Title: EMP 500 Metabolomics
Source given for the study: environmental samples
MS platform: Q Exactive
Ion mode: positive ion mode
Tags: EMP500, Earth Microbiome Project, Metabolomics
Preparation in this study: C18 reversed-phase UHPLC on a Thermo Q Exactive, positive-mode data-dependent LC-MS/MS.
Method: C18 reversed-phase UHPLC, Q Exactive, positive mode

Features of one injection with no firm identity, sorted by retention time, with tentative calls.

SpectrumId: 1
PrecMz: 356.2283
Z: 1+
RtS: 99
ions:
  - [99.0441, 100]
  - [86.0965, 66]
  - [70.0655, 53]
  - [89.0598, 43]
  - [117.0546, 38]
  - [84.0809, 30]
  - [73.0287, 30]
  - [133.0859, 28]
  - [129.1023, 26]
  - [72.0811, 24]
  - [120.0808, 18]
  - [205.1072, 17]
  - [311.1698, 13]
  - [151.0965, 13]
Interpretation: Ion formula probably C15H34NO8+. A better scan would help confirm this.
Peak formulas, by exact mass: 73.0287: C3H5O2+; 89.0598: C4H9O2+; 99.0441: C5H7O2+; 117.0546: C5H9O3+; 151.0965: C6H15O4+; 311.1698: C13H27O8+ loss of C2H7N

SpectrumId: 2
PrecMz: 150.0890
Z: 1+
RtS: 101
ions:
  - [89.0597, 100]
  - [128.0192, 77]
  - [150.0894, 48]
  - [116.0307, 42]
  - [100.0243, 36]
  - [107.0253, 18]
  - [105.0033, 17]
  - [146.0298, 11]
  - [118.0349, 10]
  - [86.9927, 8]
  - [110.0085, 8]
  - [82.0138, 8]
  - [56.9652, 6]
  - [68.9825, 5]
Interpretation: Ion formula probably C9H12NO+. Some main peaks are unassigned, so the spectrum may be mixed.

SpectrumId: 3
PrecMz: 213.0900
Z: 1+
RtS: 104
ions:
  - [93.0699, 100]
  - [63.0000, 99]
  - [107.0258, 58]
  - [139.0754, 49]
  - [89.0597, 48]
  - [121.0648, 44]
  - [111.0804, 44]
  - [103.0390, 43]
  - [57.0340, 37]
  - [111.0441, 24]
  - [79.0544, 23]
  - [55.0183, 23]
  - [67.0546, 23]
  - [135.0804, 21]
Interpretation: By mass alone: 121.0648 C8H9O+, 111.0804 C7H11O+, 111.0441 C6H7O2+, 93.0699 C7H9+, 89.0597 C4H9O2+, 79.0544 C6H7+, 67.0546 C5H7+, 57.0340 C3H5O+, 55.0183 C3H3O+. Commonly read as 89.0597 (polyethylene glycol unit), though other structures fit.

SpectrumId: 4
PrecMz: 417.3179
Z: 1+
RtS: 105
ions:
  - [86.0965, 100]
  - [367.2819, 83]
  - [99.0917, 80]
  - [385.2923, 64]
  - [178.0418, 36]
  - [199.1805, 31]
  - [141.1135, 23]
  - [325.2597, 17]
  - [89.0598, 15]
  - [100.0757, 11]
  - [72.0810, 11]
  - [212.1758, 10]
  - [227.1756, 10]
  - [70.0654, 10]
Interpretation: Precursor loses CH4O to 385.2923. By mass alone: 141.1135 C6H13N4+, 100.0757 C5H10NO+, 99.0917 C5H11N2+, 89.0598 C4H9O2+, 86.0965 C5H12N+, 72.0810 C4H10N+, 70.0654 C4H8N+. Commonly read as 89.0598 (polyethylene glycol unit), 86.0965 (leucine or isoleucine immonium), though other structures fit.

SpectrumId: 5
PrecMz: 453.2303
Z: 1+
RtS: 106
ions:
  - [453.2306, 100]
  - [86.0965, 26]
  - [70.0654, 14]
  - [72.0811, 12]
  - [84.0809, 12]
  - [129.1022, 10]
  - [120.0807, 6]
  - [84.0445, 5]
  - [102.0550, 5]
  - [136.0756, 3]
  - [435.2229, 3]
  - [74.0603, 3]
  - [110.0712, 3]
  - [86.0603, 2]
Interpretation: By mass alone: 120.0807 C8H10N+, 110.0712 C5H8N3+, 102.0550 C4H8NO2+, 86.0965 C5H12N+, 86.0603 C4H8NO+, 84.0809 C5H10N+, 84.0445 C4H6NO+, 74.0603 C3H8NO+, 72.0811 C4H10N+, 70.0654 C4H8N+. Commonly read as 120.0807 (phenylalanine immonium), 84.0809 (lysine or pipecolate immonium), 84.0445 (glutamate or glutamine fragment), though other structures fit. Formula candidates: C16H33N6O9+ 0.25.

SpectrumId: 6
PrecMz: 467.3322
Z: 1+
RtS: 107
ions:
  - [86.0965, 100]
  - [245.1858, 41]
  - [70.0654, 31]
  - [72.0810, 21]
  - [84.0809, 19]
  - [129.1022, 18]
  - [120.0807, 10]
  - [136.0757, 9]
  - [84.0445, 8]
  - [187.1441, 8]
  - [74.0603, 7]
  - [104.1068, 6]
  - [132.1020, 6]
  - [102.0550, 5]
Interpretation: By mass alone: 136.0757 C8H10NO+, 132.1020 C6H14NO2+, 129.1022 C6H13N2O+, 120.0807 C8H10N+, 104.1068 C5H14NO+, 102.0550 C4H8NO2+, 86.0965 C5H12N+, 84.0809 C5H10N+, 84.0445 C4H6NO+, 74.0603 C3H8NO+, 72.0810 C4H10N+, 70.0654 C4H8N+. Commonly read as 84.0809 (lysine or pipecolate immonium), 70.0654 (proline immonium), though other structures fit. Formula candidates: C22H47N2O8+ 0.11.

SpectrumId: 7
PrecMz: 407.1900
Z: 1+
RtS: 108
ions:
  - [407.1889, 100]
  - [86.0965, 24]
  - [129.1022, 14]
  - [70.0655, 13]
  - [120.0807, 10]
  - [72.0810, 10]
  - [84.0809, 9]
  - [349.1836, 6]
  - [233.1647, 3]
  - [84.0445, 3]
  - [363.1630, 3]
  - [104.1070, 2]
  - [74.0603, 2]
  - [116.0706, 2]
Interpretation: Formula candidates: C20H25F2N4O3+ 0.51. Top candidate: [M+H]+ of C20H24F2N4O3. Under C20H25F2N4O3+: fragments: 363.1630 C18H21F2N4O2+, 349.1836 C18H23F2N4O+, 233.1647 C14H21N2O+, 129.1022 C6H13N2O+, 120.0807 C8H10N+, 116.0706 C5H10NO2+, 104.1070 C5H14NO+, 86.0965 C5H12N+, 84.0809 C5H10N+, 84.0445 C4H6NO+, 74.0603 C3H8NO+, 72.0810 C4H10N+, 70.0655 C4H8N+.

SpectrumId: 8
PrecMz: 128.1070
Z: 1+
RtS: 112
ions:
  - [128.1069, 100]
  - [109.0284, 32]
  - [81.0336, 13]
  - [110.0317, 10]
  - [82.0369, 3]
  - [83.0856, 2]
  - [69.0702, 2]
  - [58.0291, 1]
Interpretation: Composition C7H14NO+; not identified further.

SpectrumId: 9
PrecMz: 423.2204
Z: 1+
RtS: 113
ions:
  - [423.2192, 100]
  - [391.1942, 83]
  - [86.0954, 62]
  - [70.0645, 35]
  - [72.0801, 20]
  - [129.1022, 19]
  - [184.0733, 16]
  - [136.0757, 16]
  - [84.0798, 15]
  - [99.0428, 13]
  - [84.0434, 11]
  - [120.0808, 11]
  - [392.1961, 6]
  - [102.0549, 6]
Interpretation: Precursor loses CH4O to 391.1942. By mass alone: 136.0757 C8H10NO+, 129.1022 C6H13N2O+, 120.0808 C8H10N+, 102.0549 C4H8NO2+, 72.0801 C4H10N+, 70.0645 C4H8N+. Commonly read as 136.0757 (tyrosine immonium), 70.0645 (proline immonium), though other structures fit.

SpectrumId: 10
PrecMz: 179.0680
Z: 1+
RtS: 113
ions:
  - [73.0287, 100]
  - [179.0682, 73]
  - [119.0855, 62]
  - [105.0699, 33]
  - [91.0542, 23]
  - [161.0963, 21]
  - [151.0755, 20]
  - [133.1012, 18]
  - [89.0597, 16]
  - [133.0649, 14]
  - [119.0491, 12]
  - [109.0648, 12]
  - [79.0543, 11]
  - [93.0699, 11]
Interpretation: Ion formula probably C8H12NaO3+. This ion alone may not settle the call.
Peak formulas, by exact mass: 73.0287: C3H5O2+ loss of C5H7NaO; 79.0543: C6H7+ loss of C2H5NaO3; 89.0597: C4H9O2+ loss of C4H3NaO; 91.0542: C7H7+ loss of CH5NaO3; 93.0699: C7H9+ loss of CH3NaO3; 105.0699: C8H9+ loss of H3NaO3; 109.0648: C7H9O+ loss of CH3NaO2; 119.0491: C8H7O+ loss of H5NaO2; 179.0682: precursor

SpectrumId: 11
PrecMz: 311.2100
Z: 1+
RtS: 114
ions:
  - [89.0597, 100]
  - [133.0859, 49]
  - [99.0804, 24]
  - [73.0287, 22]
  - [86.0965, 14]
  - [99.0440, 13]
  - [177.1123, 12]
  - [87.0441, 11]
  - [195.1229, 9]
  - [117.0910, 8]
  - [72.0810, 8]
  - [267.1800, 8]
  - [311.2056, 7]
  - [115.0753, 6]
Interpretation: By mass alone: 99.0440 C5H7O2+, 89.0597 C4H9O2+, 87.0441 C4H7O2+, 86.0965 C5H12N+, 73.0287 C3H5O2+, 72.0810 C4H10N+. Commonly read as 89.0597 (polyethylene glycol unit), though other structures fit.

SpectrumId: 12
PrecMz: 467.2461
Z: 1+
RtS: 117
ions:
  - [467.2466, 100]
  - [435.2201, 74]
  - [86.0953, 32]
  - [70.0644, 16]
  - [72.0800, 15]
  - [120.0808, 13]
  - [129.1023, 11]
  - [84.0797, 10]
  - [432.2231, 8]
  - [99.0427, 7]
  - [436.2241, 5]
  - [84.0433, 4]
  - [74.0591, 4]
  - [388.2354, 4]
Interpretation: Likely formula C20H36N4O7 ([M+Na]+, ion C20H36N4NaO7+). This ion alone may not settle the call.
Peak formulas, by exact mass: 70.0644: C4H8N+; 72.0800: C4H10N+; 120.0808: C8H10N+; 129.1023: C6H13N2O+; 435.2201: C19H32N4NaO6+ loss of CH4O; 467.2466: precursor

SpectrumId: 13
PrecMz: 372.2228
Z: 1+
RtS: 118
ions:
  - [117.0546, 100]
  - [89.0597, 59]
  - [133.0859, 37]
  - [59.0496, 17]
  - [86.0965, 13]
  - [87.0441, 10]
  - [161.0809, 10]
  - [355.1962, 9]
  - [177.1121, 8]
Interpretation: [M+NH4]+ of C15H30O9, probably COC(=O)COCCOCCOCCOCCOCCOCCO.
Possible structures for C15H30O9 [M+NH4]+ (probability): COC(=O)COCCOCCOCCOCCOCCOCCO (0.72); O=C(O)CCOCCOCCOCCOCCOCCOCCO (0.05); not listed (0.23)
Peak formulas, by exact mass: 59.0496: C3H7O+; 87.0441: C4H7O2+; 89.0597: C4H9O2+ (*CCOCCO); 117.0546: C5H9O3+; 161.0809: C7H13O4+; 177.1121: C8H17O4+ (*CCOCCOCCOCCO); 355.1962: C15H31O9+ loss of NH3

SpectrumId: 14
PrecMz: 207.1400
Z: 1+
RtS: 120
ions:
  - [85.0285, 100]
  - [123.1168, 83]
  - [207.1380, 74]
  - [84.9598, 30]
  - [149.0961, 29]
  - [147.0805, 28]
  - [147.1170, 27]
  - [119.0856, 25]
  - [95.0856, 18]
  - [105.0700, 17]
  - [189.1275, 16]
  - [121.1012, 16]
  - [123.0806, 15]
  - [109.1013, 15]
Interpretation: Likely formula C13H18O2 ([M+H]+, ion C13H19O2+).
Peak formulas, by exact mass: 85.0285: C4H5O2+ loss of C9H14; 95.0856: C7H11+ loss of C6H8O2; 105.0700: C8H9+ loss of C5H10O2; 109.1013: C8H13+ loss of C5H6O2; 119.0856: C9H11+ loss of C4H8O2; 121.1012: C9H13+ loss of C4H6O2; 123.0806: C8H11O+ loss of C5H8O; 123.1168: C9H15+ loss of C4H4O2; 147.0805: C10H11O+ loss of C3H8O; 147.1170: C11H15+ loss of C2H4O2; 149.0961: C10H13O+ loss of C3H6O; 189.1275: C13H17O+ loss of H2O; 207.1380: precursor

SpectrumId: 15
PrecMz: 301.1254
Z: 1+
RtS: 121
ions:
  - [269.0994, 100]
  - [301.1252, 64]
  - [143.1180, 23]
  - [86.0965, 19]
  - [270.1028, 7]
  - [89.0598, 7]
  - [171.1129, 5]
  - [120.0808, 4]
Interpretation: Precursor loses CH4O to 269.0994. By mass alone: 171.1129 C8H15N2O2+, 143.1180 C7H15N2O+, 89.0598 C4H9O2+, 86.0965 C5H12N+. Commonly read as 86.0965 (leucine or isoleucine immonium), though other structures fit.
